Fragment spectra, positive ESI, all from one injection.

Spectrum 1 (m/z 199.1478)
abundant, 30-100%:
199.148 [C15H19+ precursor] 125.002 157.101 [C12H13+ (loss of C3H6)] 143.085 [C11H11+ (loss of C4H8)] 158.003 106.991
less abundant, 10-30%:
171.116 [C13H15+ (loss of C2H4)] 129.069 [C10H9+ (loss of C5H10)] 176.013 74.096 69.070 [C5H9+ (loss of C10H10)] 91.054 [C7H7+ (loss of C8H12)] 97.007 100.076 119.085 [C9H11+ (loss of C6H8)]
low abundance, 0-10%:
105.070 [C8H9+ (loss of C7H10)] 107.086 [C8H11+ (loss of C7H8)] 184.124 181.097 158.081 163.087 128.951
Composition C15H19+; not identified further. Elutes at 4.8 min.

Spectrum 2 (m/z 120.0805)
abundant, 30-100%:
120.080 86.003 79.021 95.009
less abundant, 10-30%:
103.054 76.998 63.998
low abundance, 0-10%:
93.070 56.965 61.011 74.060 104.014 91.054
Composition C8H10N+; not identified further. May be an in-source fragment. Some main peaks are unassigned, so the spectrum may be mixed. Elutes at 2.1 min.

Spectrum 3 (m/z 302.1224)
abundant, 30-100%:
182.081 [C9H12NO3+ (loss of C4H8O4)] 85.028 [C4H5O2+] 72.081 [C4H10N+] 206.081 [C11H12NO3+ (loss of C2H8O4)] 140.070 [C7H10NO2+ (loss of C6H10O5)] 143.118 97.028 [C5H5O2+]
less abundant, 10-30%:
127.039 [C6H7O3+ (loss of C7H13NO4)] 203.139 152.070 [C8H10NO2+ (loss of C5H10O5)] 86.096 [C5H12N+] 178.086 [C10H12NO2+ (loss of C3H8O5)] 103.039 [C4H7O3+ (loss of C9H13NO4)]
low abundance, 0-10%:
171.112 164.070 [C9H10NO2+ (loss of C4H10O5)] 248.091 [C13H14NO4+ (loss of 3 H2O)] 132.102 [C6H14NO2+ (loss of C7H6O5)] 109.028 [C6H5O2+ (loss of C7H15NO5)] 69.033 [C4H5O+] 81.033 157.133 99.044
Likely formula C13H19NO7 ([M+H]+, ion C13H20NO7+). Elutes at 3.9 min.
Structure candidates for C13H19NO7 [M+H]+, most likely first: CCC1=C(C)C(=O)N(C2OC(CO)C(O)C(O)C2O)C1=O (26%); something else (74%)

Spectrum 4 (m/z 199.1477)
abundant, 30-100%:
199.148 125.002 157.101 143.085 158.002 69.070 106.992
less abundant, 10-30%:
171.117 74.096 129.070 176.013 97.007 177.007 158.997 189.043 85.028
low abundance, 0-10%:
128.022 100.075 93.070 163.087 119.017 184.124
Composition C15H19+; not identified further. Elutes at 4.2 min.

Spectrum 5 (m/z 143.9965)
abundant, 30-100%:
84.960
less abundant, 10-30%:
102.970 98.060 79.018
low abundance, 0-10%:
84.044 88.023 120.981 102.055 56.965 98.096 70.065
Reads as calcium adduct ion (CaC3H6NO3+). Elutes at 15.0 min.

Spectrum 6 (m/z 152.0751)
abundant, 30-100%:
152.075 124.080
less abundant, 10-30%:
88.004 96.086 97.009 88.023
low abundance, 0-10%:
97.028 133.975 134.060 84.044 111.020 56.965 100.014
Precursor loses CO to 124.080. Elutes at 4.7 min.

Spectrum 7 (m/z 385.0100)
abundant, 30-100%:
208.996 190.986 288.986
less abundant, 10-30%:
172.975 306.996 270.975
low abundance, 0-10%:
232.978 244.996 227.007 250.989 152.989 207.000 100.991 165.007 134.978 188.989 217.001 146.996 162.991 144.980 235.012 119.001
Likely metal adduct ion. Elutes at 1.1 min.

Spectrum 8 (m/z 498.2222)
abundant, 30-100%:
313.117 [C17H17N2O4+ (loss of C9H15NO3)] 480.212 [C26H30N3O6+ (loss of H2O)] 213.123 [C10H17N2O3+]
less abundant, 10-30%:
70.065 [C4H8N+]
low abundance, 0-10%:
86.096 [C5H12N+] 129.102 [C6H13N2O+] 420.191 285.123 136.076 127.086 120.080 72.081 331.130 127.039 91.054 84.081 313.088 459.709 116.070
Tentative composition C26H32N3O7+. Elutes at 4.9 min.

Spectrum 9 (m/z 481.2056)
abundant, 30-100%:
233.153 [C15H21O2+] 85.028 [C4H5O2+] 127.039 [C6H7O3+]
less abundant, 10-30%:
121.065 [C8H9O+] 173.096 [C12H13O+] 215.143 [C15H19O+] 109.028 [C6H5O2+] 131.085 [C10H11+] 159.080 [C11H11O+] 105.018 [C3H5O4+]
low abundance, 0-10%:
159.029 [C6H7O5+] 69.033 [C4H5O+] 97.028 [C5H5O2+] 135.080 [C9H11O+] 81.033 [C5H5O+] 99.044 [C5H7O2+] 107.085 [C8H11+] 175.111 [C12H15O+] 87.007 [C3H3O3+] 197.132 [C15H17+] 145.049 [C6H9O4+] 145.101 [C11H13+]
Composition C24H33O10+; not identified further. This scan alone may not settle the call. Elutes at 6.6 min.

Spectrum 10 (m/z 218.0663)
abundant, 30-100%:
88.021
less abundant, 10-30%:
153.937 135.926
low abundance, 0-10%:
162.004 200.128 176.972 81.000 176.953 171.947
Candidate ion formulas, none certain: C9H16NOS2+ (41% of fragment height). Elutes at 9.0 min.

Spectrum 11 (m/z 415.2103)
abundant, 30-100%:
119.085 [C9H11+] 105.070 [C8H9+]
less abundant, 10-30%:
109.101 [C8H13+] 106.073 133.065 [C9H9O+] 121.065 [C8H9O+] 89.060
low abundance, 0-10%:
122.068 71.086 [C5H11+] 133.086 135.080 [C9H11O+] 165.091 [C10H13O2+] 166.094 57.070 67.054 85.101 107.085 169.049 272.157
Tentative composition C24H31O6+. Elutes at 10.6 min.

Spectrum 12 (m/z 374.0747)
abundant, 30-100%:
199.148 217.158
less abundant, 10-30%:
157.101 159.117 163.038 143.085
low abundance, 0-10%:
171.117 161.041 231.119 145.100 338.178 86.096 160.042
By mass alone: 171.117 C13H15+, 159.117 C12H15+, 157.101 C12H13+, 143.085 C11H11+. Elutes at 3.2 min.

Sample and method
Organism: Nicotiana benthamiana
Mass spectrometer: Q Exactive
Study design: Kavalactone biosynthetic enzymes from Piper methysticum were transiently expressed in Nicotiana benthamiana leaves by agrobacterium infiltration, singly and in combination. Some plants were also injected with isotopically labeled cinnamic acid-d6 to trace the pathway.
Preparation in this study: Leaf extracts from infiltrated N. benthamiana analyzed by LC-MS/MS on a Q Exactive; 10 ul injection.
Sample: treatment: cinnamic acid-d6 injection; genotype: expressing PmSPS1 and PmSPS2; material: leaf
Project: Kava enzyme expression in Nicotiana benthamiana
